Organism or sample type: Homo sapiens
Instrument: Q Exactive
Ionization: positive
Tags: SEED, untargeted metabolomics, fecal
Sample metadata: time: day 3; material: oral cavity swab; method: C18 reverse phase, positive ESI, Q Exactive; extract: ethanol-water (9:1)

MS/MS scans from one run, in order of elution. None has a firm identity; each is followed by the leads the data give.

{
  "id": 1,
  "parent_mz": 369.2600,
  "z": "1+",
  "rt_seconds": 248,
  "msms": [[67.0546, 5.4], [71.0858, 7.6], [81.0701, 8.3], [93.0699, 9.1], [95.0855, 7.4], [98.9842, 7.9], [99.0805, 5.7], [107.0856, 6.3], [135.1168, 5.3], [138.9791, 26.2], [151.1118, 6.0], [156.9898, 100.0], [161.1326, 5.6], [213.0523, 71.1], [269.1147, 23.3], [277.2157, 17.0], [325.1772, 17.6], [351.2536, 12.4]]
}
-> Low-mass fragments fit 107.0856 C8H11+, 95.0855 C7H11+, 93.0699 C7H9+, 81.0701 C6H9+, 71.0858 C5H11+. Formula: undetermined. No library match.

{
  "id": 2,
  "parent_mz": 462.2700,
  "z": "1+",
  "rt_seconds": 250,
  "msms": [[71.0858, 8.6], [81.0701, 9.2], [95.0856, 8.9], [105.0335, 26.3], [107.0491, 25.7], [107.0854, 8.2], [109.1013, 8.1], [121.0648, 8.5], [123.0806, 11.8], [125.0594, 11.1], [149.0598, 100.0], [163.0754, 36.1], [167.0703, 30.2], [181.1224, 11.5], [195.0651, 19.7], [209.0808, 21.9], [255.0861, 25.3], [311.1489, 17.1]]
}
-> Low-mass fragments fit 109.1013 C8H13+, 107.0854 C8H11+, 95.0856 C7H11+, 81.0701 C6H9+, 71.0858 C5H11+. Formula: undetermined. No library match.

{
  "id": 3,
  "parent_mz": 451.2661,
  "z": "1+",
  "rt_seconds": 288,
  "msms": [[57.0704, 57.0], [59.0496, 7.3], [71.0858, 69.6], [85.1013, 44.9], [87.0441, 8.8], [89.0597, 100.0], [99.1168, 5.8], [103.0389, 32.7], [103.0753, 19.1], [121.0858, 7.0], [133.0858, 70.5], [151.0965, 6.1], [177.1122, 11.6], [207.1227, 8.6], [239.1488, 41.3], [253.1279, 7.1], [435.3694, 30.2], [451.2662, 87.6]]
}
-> Ion formula probably C23H40NaO7+. Another ion of the same compound would help confirm this.

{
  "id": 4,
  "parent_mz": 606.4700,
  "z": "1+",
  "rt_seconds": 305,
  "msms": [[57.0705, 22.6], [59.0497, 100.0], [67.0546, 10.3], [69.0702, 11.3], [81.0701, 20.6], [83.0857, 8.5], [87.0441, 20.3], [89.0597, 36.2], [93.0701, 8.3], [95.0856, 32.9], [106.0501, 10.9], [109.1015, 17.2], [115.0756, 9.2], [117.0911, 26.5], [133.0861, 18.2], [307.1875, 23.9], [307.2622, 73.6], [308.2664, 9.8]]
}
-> Low-mass fragments fit 95.0856 C7H11+, 89.0597 C4H9O2+, 81.0701 C6H9+, 59.0497 C3H7O+, 57.0705 C4H9+. Commonly read as 89.0597 (polyethylene glycol unit), though other structures fit. Formula: undetermined. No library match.

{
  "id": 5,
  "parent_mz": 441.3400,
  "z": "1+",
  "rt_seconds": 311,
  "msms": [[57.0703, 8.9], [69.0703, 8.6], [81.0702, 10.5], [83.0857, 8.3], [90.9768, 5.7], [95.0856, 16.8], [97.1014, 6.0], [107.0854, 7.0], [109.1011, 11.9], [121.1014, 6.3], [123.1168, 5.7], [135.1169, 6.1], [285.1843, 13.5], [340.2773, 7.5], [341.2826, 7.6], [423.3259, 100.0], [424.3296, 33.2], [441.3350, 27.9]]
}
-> Low-mass fragments fit 109.1011 C8H13+, 95.0856 C7H11+, 81.0702 C6H9+, 69.0703 C5H9+, 57.0703 C4H9+. Formula: undetermined. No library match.

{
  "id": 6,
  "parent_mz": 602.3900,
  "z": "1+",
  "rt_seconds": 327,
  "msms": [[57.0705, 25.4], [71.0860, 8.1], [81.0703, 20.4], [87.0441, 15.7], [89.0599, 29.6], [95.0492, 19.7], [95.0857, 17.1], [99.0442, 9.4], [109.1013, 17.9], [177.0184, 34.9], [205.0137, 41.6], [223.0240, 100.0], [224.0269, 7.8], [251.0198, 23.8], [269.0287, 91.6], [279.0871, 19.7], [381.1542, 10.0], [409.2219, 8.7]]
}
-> Likely formula C31H52O10 ([M+NH4]+, ion C31H56NO10+).
Chance of each structure for C31H52O10 [M+NH4]+: CCCCOC(=O)C1CC(C(=O)OCCCC)C(C(=O)OCCCC)C(C(=O)OCCCC)C1C(=O)OCCCC (in silico), p=0.17; something else, p=0.83

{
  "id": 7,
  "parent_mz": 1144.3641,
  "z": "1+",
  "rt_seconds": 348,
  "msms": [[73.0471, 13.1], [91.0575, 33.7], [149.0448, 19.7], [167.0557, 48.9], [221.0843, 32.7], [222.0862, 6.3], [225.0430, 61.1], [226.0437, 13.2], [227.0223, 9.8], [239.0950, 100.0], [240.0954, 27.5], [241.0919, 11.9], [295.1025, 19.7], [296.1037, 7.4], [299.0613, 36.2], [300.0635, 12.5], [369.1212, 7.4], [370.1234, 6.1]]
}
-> Reads as siloxane background ion.

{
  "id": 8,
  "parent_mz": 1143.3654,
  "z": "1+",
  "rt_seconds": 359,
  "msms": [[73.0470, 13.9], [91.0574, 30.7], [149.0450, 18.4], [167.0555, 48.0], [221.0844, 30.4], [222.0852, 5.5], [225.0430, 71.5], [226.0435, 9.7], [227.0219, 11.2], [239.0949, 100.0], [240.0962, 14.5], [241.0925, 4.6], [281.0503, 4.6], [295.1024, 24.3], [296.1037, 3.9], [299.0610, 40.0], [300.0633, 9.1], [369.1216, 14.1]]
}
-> Reads as siloxane background ion.

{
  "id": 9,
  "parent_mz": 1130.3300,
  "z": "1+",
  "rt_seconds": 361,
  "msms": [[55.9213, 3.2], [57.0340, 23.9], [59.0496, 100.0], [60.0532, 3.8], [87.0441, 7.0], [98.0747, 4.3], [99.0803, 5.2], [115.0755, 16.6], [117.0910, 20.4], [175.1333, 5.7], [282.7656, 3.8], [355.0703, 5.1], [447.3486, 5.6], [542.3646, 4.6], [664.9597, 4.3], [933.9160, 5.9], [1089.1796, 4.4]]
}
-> Low-mass fragments fit 87.0441 C4H7O2+, 59.0496 C3H7O+, 57.0340 C3H5O+. Formula: undetermined. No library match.

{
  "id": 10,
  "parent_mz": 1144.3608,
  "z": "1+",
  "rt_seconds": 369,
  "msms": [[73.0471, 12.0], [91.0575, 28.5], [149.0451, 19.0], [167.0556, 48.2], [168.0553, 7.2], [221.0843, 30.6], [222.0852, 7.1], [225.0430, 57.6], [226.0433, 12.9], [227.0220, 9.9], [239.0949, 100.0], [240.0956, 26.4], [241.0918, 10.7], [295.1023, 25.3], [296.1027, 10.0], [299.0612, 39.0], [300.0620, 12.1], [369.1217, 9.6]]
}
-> Reads as siloxane background ion.

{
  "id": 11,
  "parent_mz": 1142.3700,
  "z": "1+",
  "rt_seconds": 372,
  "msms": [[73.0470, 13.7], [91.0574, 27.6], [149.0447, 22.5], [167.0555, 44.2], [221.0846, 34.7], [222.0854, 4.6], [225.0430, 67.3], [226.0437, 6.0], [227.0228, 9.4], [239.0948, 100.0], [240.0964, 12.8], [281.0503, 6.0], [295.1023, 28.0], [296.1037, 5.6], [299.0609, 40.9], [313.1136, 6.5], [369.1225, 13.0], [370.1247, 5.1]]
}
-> Reads as siloxane background ion.

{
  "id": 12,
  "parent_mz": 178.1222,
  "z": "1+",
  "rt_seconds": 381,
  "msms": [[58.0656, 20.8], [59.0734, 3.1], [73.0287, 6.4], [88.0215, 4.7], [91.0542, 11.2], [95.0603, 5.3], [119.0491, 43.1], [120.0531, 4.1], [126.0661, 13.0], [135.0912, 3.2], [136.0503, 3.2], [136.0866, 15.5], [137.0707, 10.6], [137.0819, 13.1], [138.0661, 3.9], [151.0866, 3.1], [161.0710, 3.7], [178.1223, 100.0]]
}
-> Losses from the precursor: C3H9N to 119.0491. Ion formula C11H16NO+; adduct and structure open. A better scan would help confirm this.
Chance of each structure for C11H16NO [M]+: (3-formylphenyl)methyl-trimethylazanium, C[N+](C)(C)Cc1cccc(C=O)c1, p=0.31; (2-formylphenyl)methyl-trimethylazanium, C[N+](C)(C)Cc1ccccc1C=O, p=0.25; trimethyl(phenacyl)azanium, C[N+](C)(C)CC(=O)c1ccccc1, p=0.14; (4-formylphenyl)methyl-trimethylazanium, C[N+](C)(C)Cc1ccc(C=O)cc1, p=0.03; something else, p=0.27

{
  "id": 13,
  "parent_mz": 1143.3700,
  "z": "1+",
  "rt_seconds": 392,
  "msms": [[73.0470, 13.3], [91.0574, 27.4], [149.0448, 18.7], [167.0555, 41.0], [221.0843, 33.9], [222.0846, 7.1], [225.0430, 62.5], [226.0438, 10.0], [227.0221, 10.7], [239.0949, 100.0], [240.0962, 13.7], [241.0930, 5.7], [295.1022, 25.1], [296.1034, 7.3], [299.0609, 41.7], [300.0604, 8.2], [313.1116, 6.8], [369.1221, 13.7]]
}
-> Reads as siloxane background ion.

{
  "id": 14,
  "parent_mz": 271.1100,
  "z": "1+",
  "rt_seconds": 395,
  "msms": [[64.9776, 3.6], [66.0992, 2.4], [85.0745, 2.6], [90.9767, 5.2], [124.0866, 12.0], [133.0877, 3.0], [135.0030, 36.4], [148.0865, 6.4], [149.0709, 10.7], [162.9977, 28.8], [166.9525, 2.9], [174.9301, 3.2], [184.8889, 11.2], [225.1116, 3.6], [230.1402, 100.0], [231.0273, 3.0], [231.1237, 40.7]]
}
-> Formula: undetermined. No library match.

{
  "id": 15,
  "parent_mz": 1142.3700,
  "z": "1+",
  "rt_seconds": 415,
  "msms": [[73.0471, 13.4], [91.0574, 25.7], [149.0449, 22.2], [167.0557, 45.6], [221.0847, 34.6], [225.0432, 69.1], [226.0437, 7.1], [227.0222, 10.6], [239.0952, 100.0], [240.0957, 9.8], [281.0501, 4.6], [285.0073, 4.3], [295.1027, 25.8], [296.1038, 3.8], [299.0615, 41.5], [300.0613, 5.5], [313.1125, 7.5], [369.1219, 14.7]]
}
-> Reads as siloxane background ion.

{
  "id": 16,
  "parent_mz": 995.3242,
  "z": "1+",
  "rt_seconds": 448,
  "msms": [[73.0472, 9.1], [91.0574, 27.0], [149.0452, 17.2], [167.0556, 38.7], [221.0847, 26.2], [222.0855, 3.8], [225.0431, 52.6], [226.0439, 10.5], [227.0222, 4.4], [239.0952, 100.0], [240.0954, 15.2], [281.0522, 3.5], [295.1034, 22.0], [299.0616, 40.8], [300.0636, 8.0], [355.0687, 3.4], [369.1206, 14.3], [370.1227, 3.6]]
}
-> Reads as siloxane background ion.

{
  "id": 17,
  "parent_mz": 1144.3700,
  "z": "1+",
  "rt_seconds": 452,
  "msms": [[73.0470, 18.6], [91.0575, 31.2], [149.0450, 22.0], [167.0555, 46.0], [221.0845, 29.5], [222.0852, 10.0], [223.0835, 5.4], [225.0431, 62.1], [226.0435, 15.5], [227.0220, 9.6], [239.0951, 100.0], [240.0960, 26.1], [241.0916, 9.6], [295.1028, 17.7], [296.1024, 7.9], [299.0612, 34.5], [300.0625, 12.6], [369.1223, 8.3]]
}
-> Reads as siloxane background ion.

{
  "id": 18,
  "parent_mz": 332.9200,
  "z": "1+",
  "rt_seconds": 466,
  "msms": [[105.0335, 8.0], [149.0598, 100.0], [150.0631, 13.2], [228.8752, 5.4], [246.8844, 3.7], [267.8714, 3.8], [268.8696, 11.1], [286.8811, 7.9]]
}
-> Reads as inorganic or metal-containing ion.

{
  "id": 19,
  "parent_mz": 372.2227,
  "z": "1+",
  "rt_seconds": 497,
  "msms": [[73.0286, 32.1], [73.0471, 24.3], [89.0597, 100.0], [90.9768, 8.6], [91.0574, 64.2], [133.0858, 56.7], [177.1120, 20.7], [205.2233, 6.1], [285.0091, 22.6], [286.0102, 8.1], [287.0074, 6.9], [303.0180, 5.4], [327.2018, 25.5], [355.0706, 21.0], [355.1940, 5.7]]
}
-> Losses from the precursor: CH3NO to 327.2018. Likely formula C15H30O9 ([M+NH4]+, ion C15H34NO9+). Class: Carboxylic acids and derivatives. A better scan would help confirm this.
Chance of each structure for C15H30O9 [M+NH4]+: O=COCCOCCOCCOCCOCCOCCOCCO (in silico), p=0.20; O=C(O)CCOCCOCCOCCOCCOCCOCCO, p=0.05; something else, p=0.75
